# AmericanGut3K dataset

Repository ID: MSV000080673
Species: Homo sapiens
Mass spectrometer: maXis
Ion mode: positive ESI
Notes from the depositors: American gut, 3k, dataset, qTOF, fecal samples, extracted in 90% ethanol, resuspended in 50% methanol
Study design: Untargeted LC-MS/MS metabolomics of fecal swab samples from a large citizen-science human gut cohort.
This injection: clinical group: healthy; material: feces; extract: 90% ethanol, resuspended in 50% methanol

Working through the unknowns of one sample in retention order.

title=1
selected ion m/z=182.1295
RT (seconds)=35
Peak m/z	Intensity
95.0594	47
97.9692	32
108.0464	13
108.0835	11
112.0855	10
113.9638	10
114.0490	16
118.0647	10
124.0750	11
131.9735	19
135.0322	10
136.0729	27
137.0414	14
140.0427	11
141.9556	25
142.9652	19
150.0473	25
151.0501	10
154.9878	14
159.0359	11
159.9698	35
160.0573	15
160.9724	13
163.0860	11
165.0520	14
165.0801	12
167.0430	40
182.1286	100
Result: Best ion formula, uncertain: C9H16N3O+. A better scan would help confirm this.

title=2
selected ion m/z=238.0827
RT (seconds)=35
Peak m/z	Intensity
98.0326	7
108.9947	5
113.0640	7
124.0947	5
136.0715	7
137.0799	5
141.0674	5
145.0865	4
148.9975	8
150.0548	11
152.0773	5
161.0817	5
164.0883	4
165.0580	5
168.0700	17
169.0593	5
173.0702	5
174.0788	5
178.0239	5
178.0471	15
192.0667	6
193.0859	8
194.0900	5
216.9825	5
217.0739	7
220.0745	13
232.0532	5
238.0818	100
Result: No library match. Formula: undetermined. Small ions: 161.0817 C8H9N4+.

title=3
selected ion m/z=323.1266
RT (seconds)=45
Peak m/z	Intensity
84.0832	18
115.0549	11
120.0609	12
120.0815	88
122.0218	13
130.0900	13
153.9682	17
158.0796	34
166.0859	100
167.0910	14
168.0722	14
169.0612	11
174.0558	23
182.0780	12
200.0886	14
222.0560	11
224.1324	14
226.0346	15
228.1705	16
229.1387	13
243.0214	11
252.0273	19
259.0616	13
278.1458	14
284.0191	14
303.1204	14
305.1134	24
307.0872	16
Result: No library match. Formula: undetermined. Precursor loses HF to 303.1204.

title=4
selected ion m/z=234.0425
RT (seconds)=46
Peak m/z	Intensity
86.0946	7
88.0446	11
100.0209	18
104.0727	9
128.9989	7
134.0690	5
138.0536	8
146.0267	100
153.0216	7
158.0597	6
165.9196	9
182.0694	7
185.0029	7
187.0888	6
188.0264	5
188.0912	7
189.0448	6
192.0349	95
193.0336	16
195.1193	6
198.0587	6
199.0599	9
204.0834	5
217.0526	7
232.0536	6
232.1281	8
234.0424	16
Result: Best ion formula, uncertain: C8H12NO5S+.

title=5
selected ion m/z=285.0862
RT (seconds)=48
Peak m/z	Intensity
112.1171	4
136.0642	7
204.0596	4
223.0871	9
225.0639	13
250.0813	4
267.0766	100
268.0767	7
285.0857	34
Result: Likely formula C15H12N2O4 ([M+H]+, ion C15H13N2O4+). A better scan would help confirm this. Confidence 0.75.
Annotated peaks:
223.0871 C14H11N2O+ (CH2O3 lost)
267.0766 C15H11N2O3+ (H2O lost)
285.0857 precursor

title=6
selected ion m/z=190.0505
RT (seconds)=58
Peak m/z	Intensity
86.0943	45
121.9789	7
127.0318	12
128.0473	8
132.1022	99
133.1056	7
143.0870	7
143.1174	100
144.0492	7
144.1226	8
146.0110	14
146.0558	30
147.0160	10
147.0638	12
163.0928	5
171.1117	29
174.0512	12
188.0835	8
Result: Best ion formula, uncertain: C10H8NO3+. Some main peaks are unassigned, so the spectrum may be mixed.

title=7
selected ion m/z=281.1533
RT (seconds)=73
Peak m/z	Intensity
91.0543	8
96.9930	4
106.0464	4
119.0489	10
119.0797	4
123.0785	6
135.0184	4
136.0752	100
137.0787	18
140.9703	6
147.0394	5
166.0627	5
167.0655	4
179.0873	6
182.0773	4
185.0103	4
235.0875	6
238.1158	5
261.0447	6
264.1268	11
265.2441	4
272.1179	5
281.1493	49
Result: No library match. Candidate ion formulas, none certain: C11H25N2O4S+, score 0.52. The first would be C11H24N2O4S as [M+H]+. If C11H25N2O4S+: fragments: 264.1268 C11H22NO4S+, 147.0394 C4H7N2O4+, 136.0752 C8H10NO+, 119.0489 C8H7O+, 91.0543 C7H7+. Precursor loses NH3 to 264.1268.

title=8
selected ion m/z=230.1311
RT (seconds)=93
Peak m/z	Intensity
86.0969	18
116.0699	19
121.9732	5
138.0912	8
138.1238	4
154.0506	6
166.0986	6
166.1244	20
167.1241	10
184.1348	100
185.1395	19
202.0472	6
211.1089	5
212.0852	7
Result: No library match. Formula: undetermined. Small ions: 138.0912 C8H12NO+, 86.0969 C5H12N+. Commonly read as 86.0969 (leucine or isoleucine immonium), though other structures fit.

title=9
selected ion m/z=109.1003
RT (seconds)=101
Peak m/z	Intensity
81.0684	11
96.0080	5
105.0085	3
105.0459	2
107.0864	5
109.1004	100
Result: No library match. Formula: undetermined. Precursor loses C2H4 to 81.0684.

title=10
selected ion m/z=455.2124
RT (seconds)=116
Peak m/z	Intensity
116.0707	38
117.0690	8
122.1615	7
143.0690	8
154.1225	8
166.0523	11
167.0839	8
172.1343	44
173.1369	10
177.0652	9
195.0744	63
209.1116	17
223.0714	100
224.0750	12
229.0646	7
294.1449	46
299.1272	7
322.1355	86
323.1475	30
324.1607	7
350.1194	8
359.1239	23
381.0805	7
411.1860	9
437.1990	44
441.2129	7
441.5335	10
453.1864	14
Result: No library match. Formula: undetermined. Small ions: 154.1225 C9H16NO+, 117.0690 C9H9+, 116.0707 C5H10NO2+.

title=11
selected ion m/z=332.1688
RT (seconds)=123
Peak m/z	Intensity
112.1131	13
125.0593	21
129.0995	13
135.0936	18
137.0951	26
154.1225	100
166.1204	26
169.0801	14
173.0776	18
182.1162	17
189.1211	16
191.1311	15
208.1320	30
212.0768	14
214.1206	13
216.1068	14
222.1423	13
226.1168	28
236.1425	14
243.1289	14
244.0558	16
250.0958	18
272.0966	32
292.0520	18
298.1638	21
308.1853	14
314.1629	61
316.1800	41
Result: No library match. Formula: undetermined. Small ions: 154.1225 C9H16NO+, 125.0593 C7H9O2+.

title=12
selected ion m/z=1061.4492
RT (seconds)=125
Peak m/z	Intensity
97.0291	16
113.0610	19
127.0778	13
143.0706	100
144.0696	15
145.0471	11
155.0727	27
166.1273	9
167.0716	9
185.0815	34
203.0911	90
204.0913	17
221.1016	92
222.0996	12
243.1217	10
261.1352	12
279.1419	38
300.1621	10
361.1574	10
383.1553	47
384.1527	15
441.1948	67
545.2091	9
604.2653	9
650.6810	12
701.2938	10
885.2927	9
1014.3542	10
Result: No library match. Formula: undetermined. Small ions: 143.0706 C7H11O3+.

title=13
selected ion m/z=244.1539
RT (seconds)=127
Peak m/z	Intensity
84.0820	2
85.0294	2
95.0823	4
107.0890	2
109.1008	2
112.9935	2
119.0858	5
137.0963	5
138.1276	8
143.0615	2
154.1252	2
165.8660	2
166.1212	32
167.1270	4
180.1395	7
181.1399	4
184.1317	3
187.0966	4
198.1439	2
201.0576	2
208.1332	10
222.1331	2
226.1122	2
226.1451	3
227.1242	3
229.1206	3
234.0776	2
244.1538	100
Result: Composition C12H22NO4+; not identified further.

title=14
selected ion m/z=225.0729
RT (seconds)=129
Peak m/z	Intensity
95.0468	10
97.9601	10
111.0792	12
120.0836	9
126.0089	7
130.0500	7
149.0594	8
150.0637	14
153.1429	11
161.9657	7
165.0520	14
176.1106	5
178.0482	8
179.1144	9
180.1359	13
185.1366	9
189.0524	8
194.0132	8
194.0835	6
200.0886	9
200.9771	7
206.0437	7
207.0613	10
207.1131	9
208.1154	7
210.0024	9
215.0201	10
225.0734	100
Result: Best ion formula, uncertain: C9H14NaO5+. Another ion of the same compound would help confirm this.

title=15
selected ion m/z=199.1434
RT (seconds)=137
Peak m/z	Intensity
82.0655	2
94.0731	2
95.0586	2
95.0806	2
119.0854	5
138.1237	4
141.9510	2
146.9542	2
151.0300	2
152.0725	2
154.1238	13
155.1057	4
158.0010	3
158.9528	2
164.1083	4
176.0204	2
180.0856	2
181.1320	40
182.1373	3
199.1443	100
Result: Best ion formula, uncertain: C10H19N2O2+. A better scan would help confirm this.

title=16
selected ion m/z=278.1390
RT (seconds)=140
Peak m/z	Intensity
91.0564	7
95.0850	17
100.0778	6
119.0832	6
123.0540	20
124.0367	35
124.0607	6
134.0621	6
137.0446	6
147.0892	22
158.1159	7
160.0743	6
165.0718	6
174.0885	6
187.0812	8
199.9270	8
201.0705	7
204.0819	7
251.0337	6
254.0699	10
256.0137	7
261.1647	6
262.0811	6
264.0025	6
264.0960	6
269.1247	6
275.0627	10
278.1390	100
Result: Best ion formula, uncertain: C15H20NO4+. A better scan would help confirm this.

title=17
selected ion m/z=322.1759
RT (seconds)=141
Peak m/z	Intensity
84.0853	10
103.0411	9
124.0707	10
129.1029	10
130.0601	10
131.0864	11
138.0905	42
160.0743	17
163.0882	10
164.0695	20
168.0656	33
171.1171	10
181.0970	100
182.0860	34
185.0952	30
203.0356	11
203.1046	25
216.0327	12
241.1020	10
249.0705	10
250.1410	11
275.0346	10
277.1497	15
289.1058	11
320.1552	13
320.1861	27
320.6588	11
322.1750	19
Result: Likely formula C16H23N3O4 ([M+H]+, ion C16H24N3O4+). Confidence 0.80.
Annotated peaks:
129.1029 C6H13N2O+
130.0601 C4H8N3O2+
138.0905 C8H12NO+
160.0743 C10H10NO+
164.0695 C9H10NO2+
168.0656 C8H10NO3+
171.1171 C13H15+
181.0970 C9H13N2O2+
185.0952 C13H13O+
203.1046 C11H13N3O+•
322.1750 precursor

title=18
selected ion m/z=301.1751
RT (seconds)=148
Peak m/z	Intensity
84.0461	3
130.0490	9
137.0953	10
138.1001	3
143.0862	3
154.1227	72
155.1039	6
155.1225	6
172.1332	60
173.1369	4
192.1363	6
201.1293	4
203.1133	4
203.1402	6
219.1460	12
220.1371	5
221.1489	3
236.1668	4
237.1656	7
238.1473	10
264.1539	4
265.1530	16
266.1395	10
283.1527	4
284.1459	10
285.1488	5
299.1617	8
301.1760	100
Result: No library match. Candidate ion formulas, none certain: C14H25N2O5+, score 0.85. The first would be C14H24N2O5 as [M+H]+. If C14H25N2O5+: peaks explained: 265.1530 C14H21N2O3+, 172.1332 C9H18NO2+, 154.1227 C9H16NO+, 143.0862 C11H11+, 137.0953 C9H13O+, 130.0490 C5H8NO3+. Precursor loses 2 H2O to 265.1530, C5H7NO3 to 172.1332.

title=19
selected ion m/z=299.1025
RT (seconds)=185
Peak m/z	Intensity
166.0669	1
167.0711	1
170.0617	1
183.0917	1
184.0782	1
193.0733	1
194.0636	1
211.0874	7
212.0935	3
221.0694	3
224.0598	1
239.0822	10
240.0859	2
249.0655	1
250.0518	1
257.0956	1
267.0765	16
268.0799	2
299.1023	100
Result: Best ion formula, uncertain: C16H15N2O4+. A better scan would help confirm this. Confidence 0.81.
Structure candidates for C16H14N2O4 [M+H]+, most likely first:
10% COc1ccc(C2(c3ccccc3)NC(=O)NC2=O)cc1O
9% COc1ccc(C2(c3ccc(O)cc3)NC(=O)NC2=O)cc1
8% COc1cc(C2(c3ccccc3)NC(=O)NC2=O)ccc1O
3% Cc1cc(C2(c3ccc(O)cc3)NC(=O)NC2=O)ccc1O
70% not listed
Annotated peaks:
183.0917 C12H11N2+
221.0694 C14H9N2O+ (C2H6O3 lost)
249.0655 C15H9N2O2+ (CH6O2 lost)
267.0765 C15H11N2O3+ (CH4O lost)
299.1023 precursor
